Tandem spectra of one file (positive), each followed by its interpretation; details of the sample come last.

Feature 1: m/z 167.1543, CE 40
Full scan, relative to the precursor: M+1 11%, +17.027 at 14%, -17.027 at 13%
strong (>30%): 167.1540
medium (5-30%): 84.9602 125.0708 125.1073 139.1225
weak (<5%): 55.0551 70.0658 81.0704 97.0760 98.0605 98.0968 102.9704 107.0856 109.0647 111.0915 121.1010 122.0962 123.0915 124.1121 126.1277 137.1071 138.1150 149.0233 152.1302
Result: Ion formula C10H19N2+; adduct and structure open. Estimated probability 0.99. tR 3.8 min.
Fragment ions: 70.0658 C4H8N+ (C6H11N lost); 81.0704 C6H9+ (C4H10N2 lost); 97.0760 C5H9N2+ (C5H10 lost); 98.0968 C6H12N+ (C4H7N lost); 107.0856 C8H11+ (C2H8N2 lost); 111.0915 C6H11N2+ (C4H8 lost); 121.1010 C9H13+ (CH6N2 lost); 122.0962 C8H12N+ (C2H7N lost); 123.0915 C7H11N2+ (C3H8 lost); 124.1121 C8H14N+ (C2H5N lost); 125.1073 C7H13N2+ (C3H6 lost); 126.1277 C8H16N+ (C2H3N lost); 137.1071 C8H13N2+ (C2H6 lost); 139.1225 C8H15N2+ (C2H4 lost); 167.1540 C10H19N2+ (precursor)

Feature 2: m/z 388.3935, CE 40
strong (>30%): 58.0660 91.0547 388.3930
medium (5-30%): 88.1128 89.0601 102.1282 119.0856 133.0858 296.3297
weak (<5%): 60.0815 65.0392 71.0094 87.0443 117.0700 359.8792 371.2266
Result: [M]+ of C27H50N; probably N-Benzyldimethylstearyl ammonium, CCCCCCCCCCCCCCCCCC[N+](C)(C)Cc1ccccc1 or a near isomer. Likely class: Benzene and substituted derivatives. Estimated probability 0.80. The spectrum may be mixed. tR 3.9 min.
Chance of each structure for C27H50N [M]+: N-Benzyldimethylstearyl ammonium, CCCCCCCCCCCCCCCCCC[N+](C)(C)Cc1ccccc1 (0.80); hexadecyl-dimethyl-(1-phenylpropan-2-yl)azanium, CCCCCCCCCCCCCCCC[N+](C)(C)C(C)Cc1ccccc1 (0.12); not listed (0.08)
Fragment ions: 58.0660 C3H8N+; 60.0815 C3H10N+; 88.1128 C5H14N+; 91.0547 C7H7+; 102.1282 C6H16N+; 117.0700 C9H9+; 119.0856 C9H11+; 388.3930 C27H50N+ (precursor)

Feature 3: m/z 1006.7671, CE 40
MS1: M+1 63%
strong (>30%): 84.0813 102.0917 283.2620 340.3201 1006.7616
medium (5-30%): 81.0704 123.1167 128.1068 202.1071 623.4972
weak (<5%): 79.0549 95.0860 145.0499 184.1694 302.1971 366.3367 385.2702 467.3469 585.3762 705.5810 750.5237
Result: Small ions: 123.1167 C9H15+, 84.0813 C5H10N+, 81.0704 C6H9+. Possible markers: 84.0813 (lysine or pipecolate immonium). No confident formula. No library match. tR 4.1 min.

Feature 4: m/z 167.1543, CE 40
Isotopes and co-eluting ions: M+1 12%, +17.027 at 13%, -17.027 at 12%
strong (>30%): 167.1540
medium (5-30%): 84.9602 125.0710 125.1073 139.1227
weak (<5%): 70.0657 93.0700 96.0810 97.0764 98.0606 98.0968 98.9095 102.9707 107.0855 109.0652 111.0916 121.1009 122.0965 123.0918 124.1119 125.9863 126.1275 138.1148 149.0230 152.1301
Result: Ion formula C10H19N2+; adduct and structure open. Estimated probability 0.99. tR 4.1 min.
Fragment ions: 70.0657 C4H8N+ (C6H11N lost); 93.0700 C7H9+ (C3H10N2 lost); 96.0810 C6H10N+ (C4H9N lost); 97.0764 C5H9N2+ (C5H10 lost); 98.0968 C6H12N+ (C4H7N lost); 107.0855 C8H11+ (C2H8N2 lost); 111.0916 C6H11N2+ (C4H8 lost); 121.1009 C9H13+ (CH6N2 lost); 122.0965 C8H12N+ (C2H7N lost); 123.0918 C7H11N2+ (C3H8 lost); 124.1119 C8H14N+ (C2H5N lost); 125.1073 C7H13N2+ (C3H6 lost); 126.1275 C8H16N+ (C2H3N lost); 139.1227 C8H15N2+ (C2H4 lost); 167.1540 C10H19N2+ (precursor)

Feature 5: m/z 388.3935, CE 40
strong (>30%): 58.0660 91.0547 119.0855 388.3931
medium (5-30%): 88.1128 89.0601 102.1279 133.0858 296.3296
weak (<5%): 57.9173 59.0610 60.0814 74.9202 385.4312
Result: [M]+ of C27H50N; probably N-Benzyldimethylstearyl ammonium, CCCCCCCCCCCCCCCCCC[N+](C)(C)Cc1ccccc1 or a near isomer. Likely class: Benzene and substituted derivatives. Estimated probability 0.80. The spectrum may be mixed. tR 4.1 min.
Chance of each structure for C27H50N [M]+: N-Benzyldimethylstearyl ammonium, CCCCCCCCCCCCCCCCCC[N+](C)(C)Cc1ccccc1 (0.80); hexadecyl-dimethyl-(1-phenylpropan-2-yl)azanium, CCCCCCCCCCCCCCCC[N+](C)(C)C(C)Cc1ccccc1 (0.12); not listed (0.08)
Fragment ions: 58.0660 C3H8N+; 60.0814 C3H10N+; 88.1128 C5H14N+; 91.0547 C7H7+; 102.1279 C6H16N+; 119.0855 C9H11+; 388.3931 C27H50N+ (precursor)

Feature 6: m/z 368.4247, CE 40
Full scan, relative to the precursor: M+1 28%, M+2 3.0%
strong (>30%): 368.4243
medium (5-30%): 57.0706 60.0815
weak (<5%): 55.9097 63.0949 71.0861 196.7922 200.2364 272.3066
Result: Ion formula C25H54N+; adduct and structure open. A better scan would help confirm this. Estimated probability 0.97. tR 4.1 min.
Fragment ions: 57.0706 C4H9+; 60.0815 C3H10N+; 71.0861 C5H11+; 368.4243 C25H54N+ (precursor)

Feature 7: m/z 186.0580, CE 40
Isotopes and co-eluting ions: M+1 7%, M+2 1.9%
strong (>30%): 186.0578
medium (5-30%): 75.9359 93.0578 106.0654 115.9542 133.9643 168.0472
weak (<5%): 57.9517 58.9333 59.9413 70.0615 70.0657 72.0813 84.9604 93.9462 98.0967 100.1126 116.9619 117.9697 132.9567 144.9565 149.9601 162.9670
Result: Ion formula probably C8H12NO2S+. This spectrum alone may not be enough to confirm it. Estimated probability 0.68. tR 4.2 min.
Fragment ions: 70.0657 C4H8N+; 72.0813 C4H10N+; 93.0578 C6H7N+•; 98.0967 C6H12N+ (C2O2S lost); 106.0654 C7H8N+ (CH4O2S lost); 168.0472 C8H10NOS+ (H2O lost); 186.0578 C8H12NO2S+ (precursor)

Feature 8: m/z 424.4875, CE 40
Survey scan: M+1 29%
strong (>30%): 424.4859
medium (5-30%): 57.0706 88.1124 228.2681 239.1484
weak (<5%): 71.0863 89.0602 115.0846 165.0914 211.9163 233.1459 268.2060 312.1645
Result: Ion formula probably C29H62N+. Likely class: Organonitrogen compounds. Estimated probability 0.81. tR 4.2 min.
Chance of each structure: N-methyl-N-tetradecyltetradecan-1-amine, CCCCCCCCCCCCCCN(C)CCCCCCCCCCCCCC as [M+H]+ (0.15); butyl-didodecyl-methylazanium, CCCCCCCCCCCC[N+](C)(CCCC)CCCCCCCCCCCC as [M]+ (0.06); dimethyl-tetradecyl-tridecylazanium, CCCCCCCCCCCCCC[N+](C)(C)CCCCCCCCCCCCC as [M]+ (0.04); CCCCCCCCCCCCCC[N+](C)(CCCC)CCCCCCCCCC as [M]+ (in silico) (0.04); not listed (0.71)
Fragment ions: 57.0706 C4H9+; 71.0863 C5H11+; 88.1124 C5H14N+; 228.2681 C15H34N+; 424.4859 C29H62N+ (precursor)

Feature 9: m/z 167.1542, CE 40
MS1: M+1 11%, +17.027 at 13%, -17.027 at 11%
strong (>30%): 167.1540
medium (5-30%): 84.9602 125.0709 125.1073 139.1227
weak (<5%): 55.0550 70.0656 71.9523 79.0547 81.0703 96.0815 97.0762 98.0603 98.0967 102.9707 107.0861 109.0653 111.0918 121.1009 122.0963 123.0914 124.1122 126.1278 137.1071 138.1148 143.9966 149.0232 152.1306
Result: Ion formula C10H19N2+; adduct and structure open. tR 4.3 min.

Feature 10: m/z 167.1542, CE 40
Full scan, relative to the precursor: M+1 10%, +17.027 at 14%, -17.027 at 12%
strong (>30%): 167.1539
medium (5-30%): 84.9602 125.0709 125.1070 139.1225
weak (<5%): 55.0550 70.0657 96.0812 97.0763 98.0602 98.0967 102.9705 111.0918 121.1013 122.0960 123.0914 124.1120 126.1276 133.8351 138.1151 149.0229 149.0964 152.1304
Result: Ion formula C10H19N2+; adduct and structure open. Estimated probability 0.99. tR 4.6 min.
Fragment ions: 55.0550 C4H7+; 70.0657 C4H8N+ (C6H11N lost); 96.0812 C6H10N+ (C4H9N lost); 97.0763 C5H9N2+ (C5H10 lost); 98.0967 C6H12N+ (C4H7N lost); 111.0918 C6H11N2+ (C4H8 lost); 121.1013 C9H13+ (CH6N2 lost); 122.0960 C8H12N+ (C2H7N lost); 123.0914 C7H11N2+ (C3H8 lost); 124.1120 C8H14N+ (C2H5N lost); 125.1070 C7H13N2+ (C3H6 lost); 126.1276 C8H16N+ (C2H3N lost); 139.1225 C8H15N2+ (C2H4 lost); 167.1539 C10H19N2+ (precursor)

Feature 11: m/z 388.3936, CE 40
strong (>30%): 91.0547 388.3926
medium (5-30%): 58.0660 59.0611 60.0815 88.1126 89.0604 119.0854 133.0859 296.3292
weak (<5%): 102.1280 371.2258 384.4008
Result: [M]+ of C27H50N; probably N-Benzyldimethylstearyl ammonium, CCCCCCCCCCCCCCCCCC[N+](C)(C)Cc1ccccc1 or a near isomer. Likely class: Benzene and substituted derivatives. Estimated probability 0.80. The spectrum may be mixed. tR 4.6 min.
Chance of each structure for C27H50N [M]+: N-Benzyldimethylstearyl ammonium, CCCCCCCCCCCCCCCCCC[N+](C)(C)Cc1ccccc1 (0.80); hexadecyl-dimethyl-(1-phenylpropan-2-yl)azanium, CCCCCCCCCCCCCCCC[N+](C)(C)C(C)Cc1ccccc1 (0.12); not listed (0.08)
Fragment ions: 58.0660 C3H8N+; 60.0815 C3H10N+; 88.1126 C5H14N+; 91.0547 C7H7+; 102.1280 C6H16N+; 119.0854 C9H11+; 388.3926 C27H50N+ (precursor)

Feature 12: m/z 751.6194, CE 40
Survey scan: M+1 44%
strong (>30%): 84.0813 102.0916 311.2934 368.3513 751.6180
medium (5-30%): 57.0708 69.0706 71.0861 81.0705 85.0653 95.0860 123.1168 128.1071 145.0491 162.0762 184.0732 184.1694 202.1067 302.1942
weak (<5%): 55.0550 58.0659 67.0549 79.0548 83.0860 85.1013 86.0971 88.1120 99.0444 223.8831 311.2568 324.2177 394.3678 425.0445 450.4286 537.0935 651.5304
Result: Small ions: 123.1168 C9H15+, 95.0860 C7H11+, 84.0813 C5H10N+, 81.0705 C6H9+, 71.0861 C5H11+, 69.0706 C5H9+, 57.0708 C4H9+. Possible markers: 84.0813 (lysine or pipecolate immonium). Tentative formulas, best first: C44H83N2O7+ (96% of fragment height). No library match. tR 4.7 min.

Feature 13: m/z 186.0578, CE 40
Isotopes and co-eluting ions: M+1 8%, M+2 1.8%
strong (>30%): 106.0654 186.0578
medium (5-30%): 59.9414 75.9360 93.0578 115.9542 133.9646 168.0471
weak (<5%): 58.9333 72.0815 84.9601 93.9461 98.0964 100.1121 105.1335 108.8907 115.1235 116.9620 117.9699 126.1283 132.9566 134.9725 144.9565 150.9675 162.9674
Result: Ion formula probably C8H12NO2S+. This spectrum alone may not be enough to confirm it. tR 4.7 min.

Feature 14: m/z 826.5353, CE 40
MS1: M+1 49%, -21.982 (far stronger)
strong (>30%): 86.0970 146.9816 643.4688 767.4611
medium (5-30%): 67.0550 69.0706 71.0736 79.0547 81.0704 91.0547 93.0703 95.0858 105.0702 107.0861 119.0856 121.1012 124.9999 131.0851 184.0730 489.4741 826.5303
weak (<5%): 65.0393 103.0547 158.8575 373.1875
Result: C46H78NNaO8P+; most likely C46H78NO8P as [M+Na]+. No structure assigned. Likely class: Glycerophospholipids. Estimated probability 0.81. tR 4.7 min.
Fragment ions: 65.0393 C5H5+; 67.0550 C5H7+; 69.0706 C5H9+; 79.0547 C6H7+; 81.0704 C6H9+; 86.0970 C5H12N+; 91.0547 C7H7+; 93.0703 C7H9+; 95.0858 C7H11+; 103.0547 C8H7+; 105.0702 C8H9+; 107.0861 C8H11+; 119.0856 C9H11+; 121.1012 C9H13+; 131.0851 C10H11+; 146.9816 C2H5NaO4P+; 767.4611 C43H69NaO8P+ (C3H9N lost); 826.5303 C46H78NNaO8P+ (precursor)

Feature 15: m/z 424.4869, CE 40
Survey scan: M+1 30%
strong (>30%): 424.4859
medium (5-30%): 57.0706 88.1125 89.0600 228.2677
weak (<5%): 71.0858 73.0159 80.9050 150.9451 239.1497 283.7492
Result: Ion formula C29H62N+; adduct and structure open. A better scan would help confirm this. tR 4.7 min.

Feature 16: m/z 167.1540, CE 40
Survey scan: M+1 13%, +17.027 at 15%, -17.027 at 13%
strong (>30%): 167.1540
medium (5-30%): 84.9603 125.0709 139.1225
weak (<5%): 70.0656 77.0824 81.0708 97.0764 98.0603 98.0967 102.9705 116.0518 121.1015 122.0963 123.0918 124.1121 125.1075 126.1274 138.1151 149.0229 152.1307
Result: Ion formula C10H19N2+; adduct and structure open. Estimated probability 0.99. tR 4.9 min.
Fragment ions: 70.0656 C4H8N+ (C6H11N lost); 81.0708 C6H9+ (C4H10N2 lost); 97.0764 C5H9N2+ (C5H10 lost); 98.0967 C6H12N+ (C4H7N lost); 121.1015 C9H13+ (CH6N2 lost); 122.0963 C8H12N+ (C2H7N lost); 123.0918 C7H11N2+ (C3H8 lost); 124.1121 C8H14N+ (C2H5N lost); 125.1075 C7H13N2+ (C3H6 lost); 126.1274 C8H16N+ (C2H3N lost); 139.1225 C8H15N2+ (C2H4 lost); 167.1540 C10H19N2+ (precursor)

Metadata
Sample origin: Mus musculus
Mass spectrometer: Thermo Q Exactive Plus Orbitrap
This injection: treatment: transverse aortic constriction; genotype: Fgf21 floxed control (wild type); method: positive ion mode, reversed phase C18; material: heart; time: 2 weeks post-surgery; sample source: Heart
Data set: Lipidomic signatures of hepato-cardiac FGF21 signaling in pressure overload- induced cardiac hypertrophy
